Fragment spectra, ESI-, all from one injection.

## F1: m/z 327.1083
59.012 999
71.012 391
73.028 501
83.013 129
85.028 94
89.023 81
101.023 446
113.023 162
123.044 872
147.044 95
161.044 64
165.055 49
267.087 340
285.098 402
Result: The ion is C15H19O8-. Energy setting: 27.5.

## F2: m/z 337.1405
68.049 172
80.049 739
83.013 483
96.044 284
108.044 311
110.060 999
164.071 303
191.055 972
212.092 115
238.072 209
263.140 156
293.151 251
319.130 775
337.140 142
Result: Tentative composition C16H21N2O6-. Energy setting: 27.5.

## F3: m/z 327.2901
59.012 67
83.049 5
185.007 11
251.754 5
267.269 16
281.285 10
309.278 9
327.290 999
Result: Mass differences fit CH2O2 to 281.285, C2H4O2 to 267.269. Energy setting: 27.5.

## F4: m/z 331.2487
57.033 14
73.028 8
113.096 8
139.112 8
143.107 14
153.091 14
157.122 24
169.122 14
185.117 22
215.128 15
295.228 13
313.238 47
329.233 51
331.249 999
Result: Likely formula C18H36O5 ([M-H]-, ion C18H35O5-). Energy setting: 27.5.

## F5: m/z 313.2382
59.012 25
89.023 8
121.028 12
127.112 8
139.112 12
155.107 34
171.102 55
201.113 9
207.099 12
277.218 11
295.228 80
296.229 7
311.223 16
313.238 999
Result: Tentative composition C18H33O4-. The call may need more than this one scan. Energy setting: 27.5.

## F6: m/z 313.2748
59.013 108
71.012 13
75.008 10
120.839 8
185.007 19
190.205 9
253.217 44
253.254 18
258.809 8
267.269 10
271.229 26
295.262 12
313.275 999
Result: Tentative composition C19H37O3-. The call may need more than this one scan. Energy setting: 27.5.

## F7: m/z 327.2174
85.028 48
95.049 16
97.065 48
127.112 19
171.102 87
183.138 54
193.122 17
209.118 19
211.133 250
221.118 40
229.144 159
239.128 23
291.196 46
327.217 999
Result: Probably FA 18:2;O3, C18H32O5, as [M-H]-. Energy setting: 27.5.
Fragment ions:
- 127.112 C8H15O-
- 171.102 C9H15O3-
- 183.138 C11H19O2-
- 209.118 C12H17O3-
- 211.133 C12H19O3-
- 229.144 C12H21O4- (C6H10O lost)
- 239.128 C13H19O4- (C5H12O lost)
- 291.196 C18H27O3- (2 H2O lost)
- 327.217 precursor

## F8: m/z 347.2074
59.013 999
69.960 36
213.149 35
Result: Likely formula C17H32O7 ([M-H]-, ion C17H31O7-). Energy setting: 27.5.

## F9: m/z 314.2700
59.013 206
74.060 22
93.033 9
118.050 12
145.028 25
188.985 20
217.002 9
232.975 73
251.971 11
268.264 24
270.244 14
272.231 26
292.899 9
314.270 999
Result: Tentative composition C18H36NO3-. Energy setting: 27.5.

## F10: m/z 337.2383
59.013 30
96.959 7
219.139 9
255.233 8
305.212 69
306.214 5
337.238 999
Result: [M-H]- of C20H34O4; best candidate, uncertain: aphidicolin, CC1(CO)C(O)CCC2(C)C1CCC1CC3CC12CCC3(O)CO. Energy setting: 27.5.
Possible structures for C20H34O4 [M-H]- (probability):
- aphidicolin, CC1(CO)C(O)CCC2(C)C1CCC1CC3CC12CCC3(O)CO, p=0.55
- CC1CCC2C(C)(CO)C(O)CCC2(C)C12CCC1(CCOC1)O2, p=0.15
- COC(=O)CC1CCC2C(CCC3(C)C2CCC3(C)O)C1(C)CO, p=0.08
- other, p=0.22
Fragment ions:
- 219.139 C14H19O2-
- 255.233 C16H31O2- (C4H2O2 lost)
- 305.212 C19H29O3- (CH4O lost)
- 337.238 precursor

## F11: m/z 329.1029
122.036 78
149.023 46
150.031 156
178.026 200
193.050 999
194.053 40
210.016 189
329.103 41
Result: Fragments with one fitting formula: 150.031 C6H4N3O2-, 122.036 C5H4N3O-. Energy setting: 27.5.

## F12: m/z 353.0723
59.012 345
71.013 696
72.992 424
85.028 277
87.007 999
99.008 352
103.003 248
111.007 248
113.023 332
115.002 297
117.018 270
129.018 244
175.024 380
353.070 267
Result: The ion is C12H17O12-. Energy setting: 27.5.

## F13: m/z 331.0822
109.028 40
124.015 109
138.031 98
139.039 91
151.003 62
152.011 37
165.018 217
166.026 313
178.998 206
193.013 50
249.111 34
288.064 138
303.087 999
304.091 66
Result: Mass differences fit CO to 303.087. Fragments with one fitting formula: 166.026 C6H4N3O3-, 138.031 C5H4N3O2-. Energy setting: 27.5.

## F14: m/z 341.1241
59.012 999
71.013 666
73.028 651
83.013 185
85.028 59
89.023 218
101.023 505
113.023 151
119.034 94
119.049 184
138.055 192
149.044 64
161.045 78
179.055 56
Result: Tentative composition C16H21O8-. The call may need more than this one scan. Energy setting: 27.5.

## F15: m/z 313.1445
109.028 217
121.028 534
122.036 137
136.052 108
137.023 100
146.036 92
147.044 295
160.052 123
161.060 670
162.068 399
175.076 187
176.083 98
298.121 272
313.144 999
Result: Likely formula C19H22O4 ([M-H]-, ion C19H21O4-). Energy setting: 27.5.

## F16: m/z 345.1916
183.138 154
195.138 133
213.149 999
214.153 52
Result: Likely formula C17H30O7 ([M-H]-, ion C17H29O7-). Energy setting: 27.5.
Fragment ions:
- 195.138 C12H19O2-
- 213.149 C12H21O3-

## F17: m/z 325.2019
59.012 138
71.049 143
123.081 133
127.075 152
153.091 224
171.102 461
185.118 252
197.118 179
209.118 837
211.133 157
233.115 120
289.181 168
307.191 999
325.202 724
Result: Tentative composition C18H29O5-. The call may need more than this one scan. Energy setting: 27.5.
Fragment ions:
- 185.118 C10H17O3-
- 197.118 C11H17O3-
- 209.118 C12H17O3-
- 211.133 C12H19O3-
- 289.181 C18H25O3- (2 H2O lost)
- 307.191 C18H27O4- (H2O lost)
- 325.202 precursor

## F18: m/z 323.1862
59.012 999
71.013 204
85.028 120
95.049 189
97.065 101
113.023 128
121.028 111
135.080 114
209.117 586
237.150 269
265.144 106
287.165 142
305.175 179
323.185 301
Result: Mass differences fit H2O to 305.175, 2 H2O to 287.165. Energy setting: 27.5.

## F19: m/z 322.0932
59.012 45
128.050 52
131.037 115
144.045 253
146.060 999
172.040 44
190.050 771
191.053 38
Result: Likely formula C15H17NO7 ([M-H]-, ion C15H16NO7-). Energy setting: 27.5.

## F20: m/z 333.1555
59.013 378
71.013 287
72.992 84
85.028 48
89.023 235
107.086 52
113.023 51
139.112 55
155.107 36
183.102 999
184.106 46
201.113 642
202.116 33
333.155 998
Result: Likely formula C15H26O8 ([M-H]-, ion C15H25O8-). Energy setting: 27.5.
Fragment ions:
- 139.112 C9H15O-
- 183.102 C10H15O3-
- 201.113 C10H17O4-
- 333.155 precursor

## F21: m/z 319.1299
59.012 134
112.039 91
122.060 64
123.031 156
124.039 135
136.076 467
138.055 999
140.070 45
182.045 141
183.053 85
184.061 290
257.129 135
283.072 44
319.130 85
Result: Tentative composition C16H19N2O5-. The call may need more than this one scan. Energy setting: 27.5.

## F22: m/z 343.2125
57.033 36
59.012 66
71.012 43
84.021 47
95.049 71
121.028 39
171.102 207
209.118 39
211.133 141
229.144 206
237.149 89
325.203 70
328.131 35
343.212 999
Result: The ion at 171.102 would be the monomer if this is a proton-bound dimer. Mass differences fit H2O to 325.203. Energy setting: 27.5.

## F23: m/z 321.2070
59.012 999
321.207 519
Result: Likely formula C19H30O4 ([M-H]-, ion C19H29O4-). Energy setting: 27.5.

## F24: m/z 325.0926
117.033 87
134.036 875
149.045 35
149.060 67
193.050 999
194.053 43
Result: Tentative composition C15H17O8-. The call may need more than this one scan. Energy setting: 27.5.
Possible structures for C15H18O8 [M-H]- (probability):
- O=C(C=Cc1ccc(O)cc1)OC1C(O)OC(CO)C(O)C1O, p=0.12
- other, p=0.88
Fragment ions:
- 149.060 C9H9O2-
- 193.050 C10H9O4-

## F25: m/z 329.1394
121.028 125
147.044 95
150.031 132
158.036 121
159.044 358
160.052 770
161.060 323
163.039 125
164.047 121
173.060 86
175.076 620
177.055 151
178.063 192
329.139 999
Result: Fragments with one fitting formula: 150.031 C6H4N3O2-. Energy setting: 27.5.

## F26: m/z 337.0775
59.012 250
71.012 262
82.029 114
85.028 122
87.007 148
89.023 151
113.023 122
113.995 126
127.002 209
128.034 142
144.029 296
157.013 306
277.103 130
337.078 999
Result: The ion is C12H17O11-. Energy setting: 27.5.

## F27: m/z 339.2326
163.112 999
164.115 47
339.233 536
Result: [M-H]- of C23H32O2; best candidate, uncertain: 2,2`-Methylenebis(6-tert-butyl-p-cresol), Cc1cc(Cc2cc(C)cc(C(C)(C)C)c2O)c(O)c(C(C)(C)C)c1. Energy setting: 27.5.

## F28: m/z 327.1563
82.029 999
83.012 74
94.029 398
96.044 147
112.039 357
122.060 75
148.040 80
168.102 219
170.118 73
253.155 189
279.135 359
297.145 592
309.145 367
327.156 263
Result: Mass differences fit H2O to 309.145, CH2O to 297.145, C2H2O3 to 253.155. Energy setting: 27.5.

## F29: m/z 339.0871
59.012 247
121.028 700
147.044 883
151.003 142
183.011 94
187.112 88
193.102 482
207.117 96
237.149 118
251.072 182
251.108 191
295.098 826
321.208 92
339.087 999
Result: Mass differences fit CO2 to 295.098. Energy setting: 27.5.

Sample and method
Source given for the study: Hemerocallis fulva
Acquired on: Q Exactive
Study: Reference metabolome of Hemerocallis fulva, several tissues, redundant spectra removed
